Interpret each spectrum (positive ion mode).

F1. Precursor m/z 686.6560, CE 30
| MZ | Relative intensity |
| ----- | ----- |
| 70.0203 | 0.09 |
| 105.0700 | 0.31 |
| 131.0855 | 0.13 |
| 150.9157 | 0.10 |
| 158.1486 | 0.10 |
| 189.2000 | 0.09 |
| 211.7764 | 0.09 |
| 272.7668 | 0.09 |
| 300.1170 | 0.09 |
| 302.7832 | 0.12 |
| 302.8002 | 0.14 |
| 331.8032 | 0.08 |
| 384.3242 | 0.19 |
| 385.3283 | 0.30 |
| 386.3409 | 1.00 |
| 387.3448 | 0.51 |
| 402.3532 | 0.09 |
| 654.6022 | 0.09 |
Unassigned. The spectrum may be mixed. tR 15.8 min.

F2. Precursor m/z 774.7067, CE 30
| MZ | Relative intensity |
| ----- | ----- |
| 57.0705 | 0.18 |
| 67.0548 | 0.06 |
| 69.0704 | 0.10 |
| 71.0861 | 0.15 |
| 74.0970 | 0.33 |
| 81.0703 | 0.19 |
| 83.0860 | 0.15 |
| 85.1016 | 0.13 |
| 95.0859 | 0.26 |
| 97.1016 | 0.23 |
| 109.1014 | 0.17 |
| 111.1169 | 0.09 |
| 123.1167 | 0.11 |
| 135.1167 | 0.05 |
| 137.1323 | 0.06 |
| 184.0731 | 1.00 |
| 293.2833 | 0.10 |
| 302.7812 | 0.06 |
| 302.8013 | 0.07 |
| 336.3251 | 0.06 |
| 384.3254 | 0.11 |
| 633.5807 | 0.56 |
Not annotated. The spectrum may be mixed. tR 15.8 min.

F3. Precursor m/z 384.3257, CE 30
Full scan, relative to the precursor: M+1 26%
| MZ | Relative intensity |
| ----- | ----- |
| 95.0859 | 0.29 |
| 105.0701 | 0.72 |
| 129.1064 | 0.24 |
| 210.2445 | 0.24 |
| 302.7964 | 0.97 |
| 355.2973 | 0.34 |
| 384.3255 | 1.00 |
Tentative composition C26H42NO+. tR 15.8 min.

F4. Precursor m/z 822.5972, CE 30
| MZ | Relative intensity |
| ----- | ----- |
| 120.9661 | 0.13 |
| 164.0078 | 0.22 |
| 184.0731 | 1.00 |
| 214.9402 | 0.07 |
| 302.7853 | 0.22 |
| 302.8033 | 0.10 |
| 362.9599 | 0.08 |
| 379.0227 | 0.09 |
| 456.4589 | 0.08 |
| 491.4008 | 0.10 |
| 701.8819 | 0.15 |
Tentative composition C45H86NNaO8P+. The spectrum may be mixed. tR 15.8 min.
Fragment ions: 164.0078: C2H8NNaO4P+

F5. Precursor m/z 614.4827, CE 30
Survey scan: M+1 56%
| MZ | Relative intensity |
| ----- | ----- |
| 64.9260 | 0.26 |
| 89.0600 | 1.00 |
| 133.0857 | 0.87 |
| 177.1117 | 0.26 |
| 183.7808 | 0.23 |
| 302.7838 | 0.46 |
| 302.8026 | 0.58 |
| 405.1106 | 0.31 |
Tentative composition C31H68NO10+. tR 15.8 min.
Ranked candidates for C31H64O10 [M+NH4]+: CCCCCCCCCCCCCOCCOCCOCCOCCOCCOCCOCCOCCOCCO: 0.21; other: 0.79
Fragment ions: 89.0600: C4H9O2+; 133.0857: C6H13O3+; 177.1117: C8H17O4+

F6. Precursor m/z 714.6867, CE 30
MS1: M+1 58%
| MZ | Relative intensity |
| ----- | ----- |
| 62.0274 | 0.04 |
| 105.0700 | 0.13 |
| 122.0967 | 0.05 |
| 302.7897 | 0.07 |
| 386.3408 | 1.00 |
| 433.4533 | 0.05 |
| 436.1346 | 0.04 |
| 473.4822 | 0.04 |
Unknown. tR 15.8 min.

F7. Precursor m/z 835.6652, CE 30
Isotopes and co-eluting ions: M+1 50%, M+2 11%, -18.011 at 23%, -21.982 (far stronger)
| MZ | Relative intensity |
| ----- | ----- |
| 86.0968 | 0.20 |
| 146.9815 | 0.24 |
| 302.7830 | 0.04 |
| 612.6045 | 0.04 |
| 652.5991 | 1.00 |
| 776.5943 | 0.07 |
Composition C47H93N2NaO6P+; not identified further. tR 15.8 min.

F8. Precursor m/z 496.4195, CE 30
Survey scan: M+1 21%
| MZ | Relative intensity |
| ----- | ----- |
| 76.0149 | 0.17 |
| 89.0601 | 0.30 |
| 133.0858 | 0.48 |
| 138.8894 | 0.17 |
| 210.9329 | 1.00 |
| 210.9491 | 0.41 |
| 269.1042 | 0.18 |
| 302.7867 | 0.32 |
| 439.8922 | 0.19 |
No confident match or formula. tR 15.8 min.

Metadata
Mass spectrometer: Thermo Q Exactive HF-X Orbitrap
Run details: run type: pooled QC; method: data-dependent MS2, positive mode; material: Hep3B Cells; chromatography: Reversed phase; Thermo Accucore C30 (150 x 2.1mm,2.6um)
Project: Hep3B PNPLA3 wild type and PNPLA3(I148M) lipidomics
